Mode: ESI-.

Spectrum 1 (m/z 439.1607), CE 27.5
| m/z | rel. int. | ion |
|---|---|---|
| 59.0138 | 7 | C2H3O2- |
| 96.9601 | 15 |  |
| 122.0374 | 8 |  |
| 133.0659 | 9 | C9H9O- |
| 149.0244 | 22 | C8H5O3- |
| 150.0323 | 56 | C8H6O3-• |
| 165.0193 | 30 | C8H5O4- |
| 165.0557 | 56 | C9H9O3- |
| 180.0429 | 24 | C9H8O4-• |
| 195.0662 | 100 | C10H11O4- |
| 196.0694 | 7 |  |
| 331.1187 | 10 | C18H19O6- (C3H8O4 lost) |
| 391.1397 | 13 | C20H23O8- (CH4O2 lost) |
| 439.1638 | 7 | precursor |
Interpretation: [M-H]- of C21H28O10; best candidate, uncertain: COc1cc(C(O)C(CO)Oc2c(OC)cc(C(O)C(O)CO)cc2OC)ccc1O.
Ranked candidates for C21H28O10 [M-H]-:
- 0.64 COc1cc(C(O)C(CO)Oc2c(OC)cc(C(O)C(O)CO)cc2OC)ccc1O
- 0.36 none of these

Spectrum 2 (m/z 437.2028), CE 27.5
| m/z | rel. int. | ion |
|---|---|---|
| 59.0138 | 100 | C2H3O2- |
| 61.9883 | 8 |  |
| 71.0138 | 35 | C3H3O2- |
| 73.0295 | 15 | C3H5O2- |
| 83.0139 | 8 | C4H3O2- |
| 85.0295 | 23 | C4H5O2- |
| 89.0246 | 9 | C3H5O3- |
| 99.0088 | 7 | C4H3O3- |
| 101.0244 | 34 | C4H5O3- |
| 113.0245 | 16 | C5H5O3- |
| 161.0455 | 12 | C6H9O5- |
| 249.1343 | 39 | C11H21O6- (C8H12O5 lost) |
| 395.1920 | 72 |  |
| 396.1952 | 8 |  |
Interpretation: C19H33O11-; most likely C19H34O11 as [M-H]-. No structure assigned. Class: Fatty Acyls.

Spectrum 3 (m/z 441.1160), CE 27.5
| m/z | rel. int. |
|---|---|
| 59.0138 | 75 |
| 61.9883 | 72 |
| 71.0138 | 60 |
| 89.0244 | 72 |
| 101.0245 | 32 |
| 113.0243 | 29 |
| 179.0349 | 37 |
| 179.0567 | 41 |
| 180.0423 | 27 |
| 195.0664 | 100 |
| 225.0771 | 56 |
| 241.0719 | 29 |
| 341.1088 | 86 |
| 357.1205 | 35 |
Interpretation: By mass alone: 113.0243 C5H5O3-, 101.0245 C4H5O3-, 89.0244 C3H5O3-, 71.0138 C3H3O2-, 59.0138 C2H3O2-. Possible markers: 113.0243 (hexuronic acid or hexose fragment), 89.0244 (lactate).

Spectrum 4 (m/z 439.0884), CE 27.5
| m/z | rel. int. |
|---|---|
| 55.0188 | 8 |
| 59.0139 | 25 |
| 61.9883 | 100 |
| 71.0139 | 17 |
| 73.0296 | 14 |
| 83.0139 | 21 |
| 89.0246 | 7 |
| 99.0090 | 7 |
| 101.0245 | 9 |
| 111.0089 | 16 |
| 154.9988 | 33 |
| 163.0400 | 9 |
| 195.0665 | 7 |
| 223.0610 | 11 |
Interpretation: By mass alone: 111.0089 C5H3O3-, 101.0245 C4H5O3-, 99.0090 C4H3O3-, 89.0246 C3H5O3-, 83.0139 C4H3O2-, 73.0296 C3H5O2-, 71.0139 C3H3O2-, 59.0139 C2H3O2-, 55.0188 C3H3O-.

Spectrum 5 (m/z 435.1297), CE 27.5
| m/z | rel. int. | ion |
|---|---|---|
| 59.0138 | 26 | C2H3O2- |
| 119.0503 | 8 | C8H7O- (*CCc1ccc(O)cc1) |
| 123.0453 | 16 | C7H7O2- |
| 125.0247 | 20 | C6H5O3- |
| 127.0766 | 100 | C7H11O2- |
| 137.0244 | 8 | C7H5O3- |
| 167.0350 | 40 | C8H7O4- |
| 171.0663 | 72 | C8H11O4- |
| 179.0349 | 20 | C9H7O4- |
| 197.0455 | 12 | C9H9O5- |
| 273.0769 | 21 | C15H13O5- (*c1c(O)cc(O)c(C(=O)CCc2ccc(O)cc2)c1O) |
| 315.0870 | 11 |  |
| 345.0978 | 92 | C18H17O7- (C3H6O3 lost) |
| 346.1010 | 11 |  |
Interpretation: Likely Nothofagin, O=C(CCc1ccc(O)cc1)c1c(O)cc(O)c(C2OC(CO)C(O)C(O)C2O)c1O (C21H24O10, [M-H]-).
Ranked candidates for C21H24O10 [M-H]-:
- 0.74 Nothofagin, O=C(CCc1ccc(O)cc1)c1c(O)cc(O)c(C2OC(CO)C(O)C(O)C2O)c1O
- 0.07 Phloridzin, O=C(CCc1ccc(O)cc1)c1c(O)cc(O)cc1OC1OC(CO)C(O)C(O)C1O
- 0.19 none of these

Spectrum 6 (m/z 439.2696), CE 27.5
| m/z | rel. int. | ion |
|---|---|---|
| 59.0138 | 6 | C2H3O2- |
| 73.0294 | 7 | C3H5O2- |
| 83.0138 | 4 |  |
| 85.0295 | 6 | C4H5O2- |
| 87.0090 | 3 |  |
| 115.0037 | 5 | C4H3O4- |
| 160.8421 | 7 |  |
| 161.0455 | 15 | C6H9O5- |
| 162.8394 | 18 |  |
| 175.0246 | 7 | C6H7O6- |
| 277.2173 | 100 | C18H29O2- (C6H10O5 lost) |
| 278.2201 | 10 |  |
| 281.2481 | 6 |  |
| 439.2712 | 9 | precursor |
Interpretation: C24H39O7-; most likely C24H40O7 as [M-H]-. No structure assigned.

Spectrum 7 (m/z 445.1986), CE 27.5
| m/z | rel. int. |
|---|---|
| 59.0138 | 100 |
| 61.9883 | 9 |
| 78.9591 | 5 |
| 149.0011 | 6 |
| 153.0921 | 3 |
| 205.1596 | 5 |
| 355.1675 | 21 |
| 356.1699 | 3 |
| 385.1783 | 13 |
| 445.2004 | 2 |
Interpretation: Mass differences fit C2H4O2 to 385.1783. By mass alone: 59.0138 C2H3O2-.

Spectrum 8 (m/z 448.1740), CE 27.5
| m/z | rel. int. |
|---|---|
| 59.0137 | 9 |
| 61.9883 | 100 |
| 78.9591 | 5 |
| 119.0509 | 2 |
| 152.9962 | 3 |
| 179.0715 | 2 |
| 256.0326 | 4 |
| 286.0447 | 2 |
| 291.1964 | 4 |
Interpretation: Formula candidates: C19H31NO9P- (score 0.89, explains 82%). Under C19H31NO9P-: fragment formulas: 291.1964 C18H27O3-, 78.9591 O3P-, 59.0137 C2H3O2-.

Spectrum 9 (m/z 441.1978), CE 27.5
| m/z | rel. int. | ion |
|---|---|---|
| 59.0138 | 40 | C2H3O2- |
| 61.9882 | 11 |  |
| 71.0138 | 37 | C3H3O2- |
| 73.0294 | 19 | C3H5O2- |
| 83.0140 | 9 | C4H3O2- |
| 85.0295 | 26 | C4H5O2- |
| 99.0088 | 7 | C4H3O3- |
| 101.0245 | 36 | C4H5O3- |
| 111.0086 | 9 | C5H3O3- |
| 113.0245 | 16 | C5H5O3- |
| 161.0454 | 11 | C6H9O5- |
| 235.1183 | 54 |  |
| 381.1763 | 100 |  |
| 382.1819 | 8 |  |
Interpretation: Composition C18H33O12-; not identified further.

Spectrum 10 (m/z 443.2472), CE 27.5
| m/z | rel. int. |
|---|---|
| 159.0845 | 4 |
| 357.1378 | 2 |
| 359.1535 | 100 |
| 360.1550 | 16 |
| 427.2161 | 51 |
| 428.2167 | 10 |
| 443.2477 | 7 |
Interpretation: Formula candidates: C23H39O6S- (score 0.79, explains 61%). The first would be C23H40O6S as [M-H]-. Under C23H39O6S-: fragments: 427.2161 C22H35O6S-, 359.1535 C17H27O6S-.

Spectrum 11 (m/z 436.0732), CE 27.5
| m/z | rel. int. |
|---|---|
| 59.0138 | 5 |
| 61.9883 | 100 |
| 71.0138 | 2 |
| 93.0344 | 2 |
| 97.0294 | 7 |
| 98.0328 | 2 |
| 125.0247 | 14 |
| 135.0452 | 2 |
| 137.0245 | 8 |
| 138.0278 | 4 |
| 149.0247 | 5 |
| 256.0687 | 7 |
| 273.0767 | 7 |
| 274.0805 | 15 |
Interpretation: By mass alone: 125.0247 C6H5O3-, 97.0294 C5H5O2-, 59.0138 C2H3O2-.

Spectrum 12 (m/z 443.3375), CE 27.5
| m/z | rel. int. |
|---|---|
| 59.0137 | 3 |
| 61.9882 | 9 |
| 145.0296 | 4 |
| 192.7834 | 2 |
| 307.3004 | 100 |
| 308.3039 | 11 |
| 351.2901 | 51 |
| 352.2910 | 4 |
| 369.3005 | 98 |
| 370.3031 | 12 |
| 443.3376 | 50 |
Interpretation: Composition C25H47O6-; not identified further.

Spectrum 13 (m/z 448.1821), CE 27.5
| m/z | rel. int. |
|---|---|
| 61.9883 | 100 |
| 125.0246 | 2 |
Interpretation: Formula candidates: C19H30NO11- (score 0.86, explains 86%).

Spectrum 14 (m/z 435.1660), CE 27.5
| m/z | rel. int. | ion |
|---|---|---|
| 59.0138 | 9 | C2H3O2- |
| 71.0138 | 6 | C3H3O2- |
| 85.0295 | 3 |  |
| 101.0245 | 4 |  |
| 121.0296 | 48 | C7H5O2- |
| 122.0380 | 7 |  |
| 137.0245 | 3 |  |
| 137.0611 | 4 | C8H9O2- |
| 149.0245 | 3 |  |
| 151.0402 | 13 | C8H7O3- |
| 161.0459 | 3 |  |
| 258.0896 | 23 | C15H14O4-• |
| 273.1132 | 100 | C16H17O4- (C6H10O5 lost) |
| 274.1168 | 10 |  |
Interpretation: Tentatively COc1cc(CCc2cc(O)cc(OC3OC(CO)C(O)C(O)C3O)c2)cc(OC)c1 or a related isomer (C22H28O9, [M-H]-). Class: Stilbenes.

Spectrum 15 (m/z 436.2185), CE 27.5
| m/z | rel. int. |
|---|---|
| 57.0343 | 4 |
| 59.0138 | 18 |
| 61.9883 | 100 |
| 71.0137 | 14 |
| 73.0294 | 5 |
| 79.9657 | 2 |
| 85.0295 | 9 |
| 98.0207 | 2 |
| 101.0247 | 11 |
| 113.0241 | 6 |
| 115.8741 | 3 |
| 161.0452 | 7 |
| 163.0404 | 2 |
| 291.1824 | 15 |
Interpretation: Formula candidates: C19H34NO10- (score 0.87, explains 75%). Under C19H34NO10-: fragments: 291.1824 C14H27O6-, 161.0452 C6H9O5-, 113.0241 C5H5O3-, 101.0247 C4H5O3-, 85.0295 C4H5O2-, 73.0294 C3H5O2-, 71.0137 C3H3O2-, 59.0138 C2H3O2-.

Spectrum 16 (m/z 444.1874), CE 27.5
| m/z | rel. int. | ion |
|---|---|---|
| 59.0138 | 13 | C2H3O2- |
| 61.9883 | 100 |  |
| 71.0137 | 3 |  |
| 121.0294 | 2 |  |
| 385.1866 | 2 |  |
Interpretation: Tentative composition C20H30NO10-.

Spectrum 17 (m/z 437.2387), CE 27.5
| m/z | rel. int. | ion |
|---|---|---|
| 59.0138 | 61 | C2H3O2- |
| 71.0138 | 70 | C3H3O2- |
| 73.0295 | 32 | C3H5O2- |
| 83.0139 | 15 | C4H3O2- |
| 85.0295 | 43 | C4H5O2- |
| 89.0245 | 13 | C3H5O3- |
| 99.0088 | 11 | C4H3O3- |
| 101.0245 | 72 | C4H5O3- |
| 113.0245 | 31 | C5H5O3- |
| 159.0296 | 6 | C6H7O5- |
| 161.0456 | 34 | C6H9O5- |
| 291.1815 | 100 | C14H27O6- (C6H10O4 lost) |
| 292.1848 | 8 |  |
| 437.2391 | 65 | precursor |
Interpretation: Tentatively CCCCCCCCOC1OC(COC2OC(C)C(O)C(O)C2O)C(O)C(O)C1O or a related isomer (C20H38O10, [M-H]-). Class: Fatty Acyls.

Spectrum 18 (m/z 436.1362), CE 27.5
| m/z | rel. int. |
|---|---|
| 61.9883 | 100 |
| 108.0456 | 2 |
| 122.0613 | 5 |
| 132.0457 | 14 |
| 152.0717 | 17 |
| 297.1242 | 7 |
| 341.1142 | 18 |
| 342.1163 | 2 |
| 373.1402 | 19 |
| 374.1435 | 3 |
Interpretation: By mass alone: 152.0717 C8H10NO2-, 122.0613 C7H8NO-.

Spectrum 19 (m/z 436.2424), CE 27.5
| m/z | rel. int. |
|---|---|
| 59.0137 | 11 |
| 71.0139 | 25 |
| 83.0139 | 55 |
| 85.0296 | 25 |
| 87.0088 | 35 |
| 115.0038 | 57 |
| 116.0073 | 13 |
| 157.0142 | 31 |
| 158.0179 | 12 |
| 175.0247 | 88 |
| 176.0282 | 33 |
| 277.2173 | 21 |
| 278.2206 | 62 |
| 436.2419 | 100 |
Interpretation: By mass alone: 115.0038 C4H3O4-, 87.0088 C3H3O3-, 85.0296 C4H5O2-, 83.0139 C4H3O2-, 71.0139 C3H3O2-, 59.0137 C2H3O2-.

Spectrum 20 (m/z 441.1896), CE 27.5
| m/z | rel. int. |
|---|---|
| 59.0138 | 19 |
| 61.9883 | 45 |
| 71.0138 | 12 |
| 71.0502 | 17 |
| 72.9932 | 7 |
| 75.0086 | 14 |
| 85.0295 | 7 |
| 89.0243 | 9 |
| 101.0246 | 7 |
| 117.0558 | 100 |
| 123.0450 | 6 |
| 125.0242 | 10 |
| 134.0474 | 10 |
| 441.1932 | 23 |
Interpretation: By mass alone: 134.0474 C5H4N5-, 125.0242 C6H5O3-, 123.0450 C7H7O2-, 117.0558 C5H9O3-, 101.0246 C4H5O3-, 89.0243 C3H5O3-, 85.0295 C4H5O2-, 75.0086 C2H3O3-, 72.9932 C2HO3-, 71.0502 C4H7O-, 71.0138 C3H3O2-, 59.0138 C2H3O2-. Formula candidates: C21H25N6O5- (score 0.28, explains 81%).

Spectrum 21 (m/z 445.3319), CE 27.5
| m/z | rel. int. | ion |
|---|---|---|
| 61.9883 | 7 |  |
| 105.0711 | 8 | C8H9- |
| 135.0453 | 100 | C8H7O2- |
| 136.0484 | 4 |  |
| 401.3424 | 10 | C27H45O2- (CO2 lost) |
| 402.3471 | 2 |  |
| 445.3307 | 4 | precursor |
Interpretation: Tentative composition C28H45O4-.
Ranked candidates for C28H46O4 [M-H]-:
- 0.27 Cc1c(O)cc2c(c1C(=O)O)OC(C)(CCCC(C)CCCC(C)CCCC(C)C)CC2
- 0.03 Cc1cc(O)c(C(=O)O)c2c1CCC(C)(CCCC(C)CCCC(C)CCCC(C)C)O2 (in silico)
- 0.70 none of these

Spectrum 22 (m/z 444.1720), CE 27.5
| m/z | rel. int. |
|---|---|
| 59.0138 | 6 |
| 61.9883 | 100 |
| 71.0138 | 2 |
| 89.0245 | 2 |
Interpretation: By mass alone: 59.0138 C2H3O2-. Formula candidates: C16H30NO13- (score 0.88, explains 100%).

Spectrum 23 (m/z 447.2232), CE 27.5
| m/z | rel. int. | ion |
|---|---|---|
| 59.0138 | 16 | C2H3O2- |
| 61.9883 | 3 |  |
| 71.0138 | 5 | C3H3O2- |
| 89.0246 | 3 |  |
| 101.0244 | 5 | C4H5O3- |
| 161.0454 | 2 |  |
| 183.1389 | 7 | C11H19O2- |
| 211.1339 | 100 | C12H19O3- |
| 212.1373 | 7 |  |
| 227.0351 | 5 | C13H7O4- |
| 243.1023 | 7 |  |
| 253.0928 | 13 | C9H17O8- (C12H18O2 lost) |
| 255.0298 | 5 |  |
| 284.0327 | 5 |  |
Interpretation: C21H35O10-; most likely C21H36O10 as [M-H]-. No structure assigned.

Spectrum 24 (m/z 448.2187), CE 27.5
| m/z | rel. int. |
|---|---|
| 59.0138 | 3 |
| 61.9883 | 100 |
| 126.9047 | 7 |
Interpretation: Formula candidates: C20H34NO10- (score 0.82, explains 73%).

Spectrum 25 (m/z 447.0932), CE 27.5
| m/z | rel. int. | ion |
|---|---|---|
| 59.0138 | 18 | C2H3O2- |
| 61.9883 | 8 |  |
| 71.0138 | 17 | C3H3O2- |
| 78.9590 | 13 |  |
| 87.0088 | 26 | C3H3O3- |
| 96.9602 | 3 |  |
| 96.9697 | 21 |  |
| 115.0038 | 49 | C4H3O4- |
| 175.0247 | 100 | C6H7O6- |
| 176.0276 | 3 |  |
| 177.0191 | 9 | C9H5O4- |
| 283.0612 | 9 | C16H11O5- (C5H8O6 lost) |
| 301.0718 | 11 | C16H13O6- (C5H6O5 lost) |
| 329.0663 | 8 |  |
Interpretation: C21H19O11-; most likely C21H20O11 as [M-H]-. No structure assigned.

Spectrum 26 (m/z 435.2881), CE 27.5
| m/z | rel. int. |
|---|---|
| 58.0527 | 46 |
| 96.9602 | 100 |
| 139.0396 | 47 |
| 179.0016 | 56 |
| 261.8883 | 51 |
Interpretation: Tentative composition C22H44O6P-.

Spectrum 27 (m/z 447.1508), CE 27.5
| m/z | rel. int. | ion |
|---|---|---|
| 59.0138 | 95 | C2H3O2- |
| 61.9883 | 10 |  |
| 71.0137 | 13 | C3H3O2- |
| 89.0245 | 14 | C3H5O3- |
| 108.0217 | 7 |  |
| 149.0243 | 7 | C8H5O3- |
| 165.0193 | 20 | C8H5O4- |
| 175.0245 | 13 | C6H7O6- |
| 180.0428 | 30 | C9H8O4-• |
| 195.0296 | 9 | C9H7O5- |
| 195.0663 | 39 | C10H11O4- |
| 210.0529 | 22 | C10H10O5-• |
| 225.0768 | 100 | C11H13O5- |
| 226.0802 | 7 |  |
Interpretation: C19H27O12-; most likely C17H24O10 as [M+CH3COO]-. No structure assigned.
Ranked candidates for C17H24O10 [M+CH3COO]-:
- 0.16 COc1cc(C(=O)CCO)cc(OC)c1OC1OC(CO)C(O)C(O)C1O (in silico)
- 0.06 COc1cc(C2OC2CO)cc(OC)c1OC1OC(CO)C(O)C(O)C1O
- 0.78 none of these

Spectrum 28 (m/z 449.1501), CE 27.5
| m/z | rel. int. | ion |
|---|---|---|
| 59.0137 | 3 | C2H3O2- |
| 61.9883 | 2 |  |
| 62.9641 | 22 |  |
| 78.9591 | 57 | O3P- |
| 80.9747 | 32 | H2O3P- |
| 149.0009 | 15 | C4H6O4P- |
| 205.1597 | 9 | C14H21O- |
| 242.9824 | 5 |  |
| 285.1259 | 2 |  |
| 355.1678 | 16 | C18H28O5P- (CH3O3P lost) |
| 356.1708 | 2 |  |
| 385.1786 | 20 |  |
| 386.1821 | 2 |  |
| 449.1499 | 100 | precursor |
Interpretation: C19H31O8P2-; most likely C19H32O8P2 as [M-H]-. No structure assigned.

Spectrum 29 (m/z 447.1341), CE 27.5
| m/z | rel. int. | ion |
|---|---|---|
| 59.0138 | 1 |  |
| 62.9641 | 1 |  |
| 78.9591 | 40 | O3P- |
| 96.9697 | 2 | H2O4P- |
| 149.0009 | 19 | C4H6O4P- |
| 158.9252 | 2 |  |
| 179.0112 | 2 | C5H8O5P- |
| 205.1600 | 1 |  |
| 255.0288 | 1 |  |
| 417.1229 | 1 |  |
| 431.1036 | 3 | C18H25O8P2- (CH4 lost) |
| 447.1342 | 100 | precursor |
Interpretation: Tentative composition C19H29O8P2-.
Ranked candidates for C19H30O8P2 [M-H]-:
- 0.47 CC(C)(C)c1ccc(OP2(=O)OCC3(COP(=O)(O)OC3)CO2)c(C(C)(C)C)c1
- 0.53 none of these

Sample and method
Source given for the study: Arundina graminifolia
Acquired on: Q Exactive
Project: Reference metabolome of Arundina graminifolia, several tissues, redundant spectra removed
